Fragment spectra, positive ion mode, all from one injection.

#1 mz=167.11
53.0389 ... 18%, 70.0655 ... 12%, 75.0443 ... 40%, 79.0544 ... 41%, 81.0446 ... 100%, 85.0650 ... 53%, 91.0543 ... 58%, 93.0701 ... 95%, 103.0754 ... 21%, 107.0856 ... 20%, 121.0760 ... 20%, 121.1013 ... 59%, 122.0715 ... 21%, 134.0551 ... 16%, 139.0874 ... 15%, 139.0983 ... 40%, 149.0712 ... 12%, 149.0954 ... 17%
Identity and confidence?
No confident formula. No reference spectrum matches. RT = 5.7 min

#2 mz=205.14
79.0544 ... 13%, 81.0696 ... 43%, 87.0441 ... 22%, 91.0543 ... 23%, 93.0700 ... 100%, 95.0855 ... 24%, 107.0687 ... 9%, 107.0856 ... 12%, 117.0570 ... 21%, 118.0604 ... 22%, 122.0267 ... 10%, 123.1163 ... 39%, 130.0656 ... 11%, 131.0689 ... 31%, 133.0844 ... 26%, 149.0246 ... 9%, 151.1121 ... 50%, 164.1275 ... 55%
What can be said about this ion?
No confident formula. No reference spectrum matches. RT = 5.7 min

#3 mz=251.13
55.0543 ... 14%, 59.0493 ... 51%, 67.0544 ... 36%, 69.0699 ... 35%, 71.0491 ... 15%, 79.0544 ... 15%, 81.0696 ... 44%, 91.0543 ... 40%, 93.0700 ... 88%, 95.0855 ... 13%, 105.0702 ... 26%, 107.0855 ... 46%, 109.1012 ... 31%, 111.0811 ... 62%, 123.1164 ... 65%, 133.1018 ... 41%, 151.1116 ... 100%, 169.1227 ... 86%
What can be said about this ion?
By mass alone: 169.1227 C10H17O2+, 123.1164 C9H15+, 109.1012 C8H13+, 107.0855 C8H11+, 105.0702 C8H9+, 95.0855 C7H11+, 93.0700 C7H9+, 91.0543 C7H7+, 81.0696 C6H9+, 79.0544 C6H7+, 71.0491 C4H7O+, 69.0699 C5H9+, 67.0544 C5H7+, 59.0493 C3H7O+, 55.0543 C4H7+. Often a marker: 91.0543 (benzyl or tropylium); isomers are possible. No confident formula. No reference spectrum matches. RT = 5.8 min

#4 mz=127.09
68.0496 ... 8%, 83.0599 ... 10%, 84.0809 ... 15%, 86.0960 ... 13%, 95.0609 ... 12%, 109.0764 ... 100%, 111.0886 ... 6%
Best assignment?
No confident formula. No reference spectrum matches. RT = 5.8 min

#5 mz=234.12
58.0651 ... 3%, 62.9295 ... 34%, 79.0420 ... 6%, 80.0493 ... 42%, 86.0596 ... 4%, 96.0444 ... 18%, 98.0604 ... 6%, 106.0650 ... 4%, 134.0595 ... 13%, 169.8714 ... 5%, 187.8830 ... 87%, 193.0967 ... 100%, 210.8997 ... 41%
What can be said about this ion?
By mass alone: 98.0604 C5H8NO+, 96.0444 C5H6NO+, 80.0493 C5H6N+. No confident formula. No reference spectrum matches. RT = 5.9 min

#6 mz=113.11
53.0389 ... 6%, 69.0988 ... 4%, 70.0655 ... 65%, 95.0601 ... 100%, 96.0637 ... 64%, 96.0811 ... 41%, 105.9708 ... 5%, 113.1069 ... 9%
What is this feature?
No confident formula. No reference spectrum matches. RT = 6.0 min

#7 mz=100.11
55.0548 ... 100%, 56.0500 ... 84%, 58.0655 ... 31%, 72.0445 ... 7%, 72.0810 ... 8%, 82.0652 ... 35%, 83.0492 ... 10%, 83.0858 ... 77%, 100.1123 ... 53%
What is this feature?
No confident formula. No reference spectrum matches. RT = 6.0 min

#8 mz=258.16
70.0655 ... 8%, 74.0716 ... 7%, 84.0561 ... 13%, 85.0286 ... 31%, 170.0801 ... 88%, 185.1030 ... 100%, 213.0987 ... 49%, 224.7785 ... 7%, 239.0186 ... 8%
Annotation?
By mass alone: 84.0561 C3H6N3+, 74.0716 C2H8N3+, 70.0655 C4H8N+. No confident formula. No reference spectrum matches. RT = 6.0 min

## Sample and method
Species: Homo sapiens
MS platform: Q Exactive
Extract: chloroform/methanol/water (1:3:1)
Method: pHILIC, Q Exactive, positive mode MS/MS
Smoking: Smoker
Clinical group: resistant hypertension patients
Material: urine
Title: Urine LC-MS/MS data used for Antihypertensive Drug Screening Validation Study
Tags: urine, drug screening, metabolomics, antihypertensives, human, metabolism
